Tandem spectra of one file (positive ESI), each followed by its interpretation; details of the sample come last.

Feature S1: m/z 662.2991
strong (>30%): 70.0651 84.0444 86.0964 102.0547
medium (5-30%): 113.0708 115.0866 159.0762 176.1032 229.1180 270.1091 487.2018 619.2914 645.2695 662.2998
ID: Neutral losses: HNCO to 619.2914. Low-mass fragments fit 86.0964 C5H12N+, 84.0444 C4H6NO+, 70.0651 C4H8N+. Ranked ion formulas (unconfirmed): C26H44N7O13+ (score 0.21, explains 100%); C37H45ClN3O6+ (score 0.08, explains 93%). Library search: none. Retention 2.5 min.

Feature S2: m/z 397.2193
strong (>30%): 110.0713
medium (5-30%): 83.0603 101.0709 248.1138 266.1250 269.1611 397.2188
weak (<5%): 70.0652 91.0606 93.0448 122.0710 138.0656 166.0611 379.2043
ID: Main product ions: 269.1611 C12H21N4O3+, 266.1250 C11H16N5O3+, 248.1138 C11H14N5O2+, 110.0713 C5H8N3+, 101.0709 C4H9N2O+, 83.0603 C4H7N2+. Tentatively CC(C)CC(NC(=O)C(CCC(N)=O)NC(=O)C(N)Cc1cnc[nH]1)C(=O)O or a related isomer (C17H28N6O5, [M+H]+). Class: Polypeptides. Retention 2.7 min.

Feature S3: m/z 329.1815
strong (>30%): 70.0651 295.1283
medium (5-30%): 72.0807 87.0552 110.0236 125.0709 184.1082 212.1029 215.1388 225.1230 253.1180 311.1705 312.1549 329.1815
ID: Neutral losses: NH3 to 312.1549. Peaks explained: 312.1549 C14H22N3O5+, 225.1230 C11H17N2O3+, 215.1388 C10H19N2O3+, 70.0651 C4H8N+. [M+H]+ of C14H24N4O5; probably Asn-Pro-Val, CC(C)C(NC(=O)C1CCCN1C(=O)C(N)CC(N)=O)C(=O)O or a near isomer. Retention 2.3 min.
Ranked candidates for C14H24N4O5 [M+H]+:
- Asn-Pro-Val, CC(C)C(NC(=O)C1CCCN1C(=O)C(N)CC(N)=O)C(=O)O: 0.71
- other: 0.29

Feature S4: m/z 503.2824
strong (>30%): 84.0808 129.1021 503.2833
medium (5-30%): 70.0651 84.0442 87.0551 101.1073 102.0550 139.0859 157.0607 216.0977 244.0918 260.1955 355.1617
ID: Low-mass fragments fit 129.1021 C6H13N2O+, 84.0808 C5H10N+, 84.0442 C4H6NO+. Ranked ion formulas (unconfirmed): C21H39N6O8+ (score 0.21, explains 92%). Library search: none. Retention 2.4 min.

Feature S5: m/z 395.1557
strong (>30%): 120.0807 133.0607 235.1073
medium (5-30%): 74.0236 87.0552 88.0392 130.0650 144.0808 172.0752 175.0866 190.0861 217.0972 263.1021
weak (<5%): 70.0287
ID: Fragment formulas: 235.1073 C12H15N2O3+, 133.0607 C4H9N2O3+, 130.0650 C9H8N+, 120.0807 C8H10N+. [M+H]+ of C17H22N4O7; probably Asp-Phe-Asn, NC(=O)CC(NC(=O)C(Cc1ccccc1)NC(=O)C(N)CC(=O)O)C(=O)O or a near isomer. Class: Polypeptides. Retention 2.3 min.
Ranked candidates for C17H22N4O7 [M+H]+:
- Asp-Phe-Asn, NC(=O)CC(NC(=O)C(Cc1ccccc1)NC(=O)C(N)CC(=O)O)C(=O)O: 0.75
- other: 0.25

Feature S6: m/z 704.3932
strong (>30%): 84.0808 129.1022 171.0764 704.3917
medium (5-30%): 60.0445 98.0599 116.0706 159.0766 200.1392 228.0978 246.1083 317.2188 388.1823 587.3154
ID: Low-mass fragments fit 171.0764 C7H11N2O3+, 129.1022 C6H13N2O+, 84.0808 C5H10N+. Ranked ion formulas (unconfirmed): C28H58N5O15+ (score 0.14, explains 100%). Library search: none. Retention 2.6 min.

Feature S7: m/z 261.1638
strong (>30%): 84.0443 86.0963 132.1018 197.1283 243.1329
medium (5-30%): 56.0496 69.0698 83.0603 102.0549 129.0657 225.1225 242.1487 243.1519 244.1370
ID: Likely formula C11H21N3O4 ([M+H]+, ion C11H22N3O4+). Class: Carboxylic acids and derivatives. What was isolated is the M+1 isotope of that ion. Retention 2.4 min.

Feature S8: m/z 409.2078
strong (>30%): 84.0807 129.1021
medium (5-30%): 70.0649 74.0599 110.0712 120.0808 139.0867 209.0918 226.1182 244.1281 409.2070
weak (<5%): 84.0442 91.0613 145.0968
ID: Fragments: 129.1021 C6H13N2O+, 84.0807 C5H10N+. Tentatively Asp-Lys-Phe, NCCCCC(NC(=O)C(N)CC(=O)O)C(=O)NC(Cc1ccccc1)C(=O)O or a related isomer (C19H28N4O6, [M+H]+). Class: Polypeptides. Retention 2.2 min.
Ranked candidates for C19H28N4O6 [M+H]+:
- Asp-Lys-Phe, NCCCCC(NC(=O)C(N)CC(=O)O)C(=O)NC(Cc1ccccc1)C(=O)O: 0.70
- other: 0.30

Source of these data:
Organism or sample type: Homo sapiens
MS platform: Q Exactive
Sample: treatment: before Trikafta; clinical group: cystic fibrosis
Study: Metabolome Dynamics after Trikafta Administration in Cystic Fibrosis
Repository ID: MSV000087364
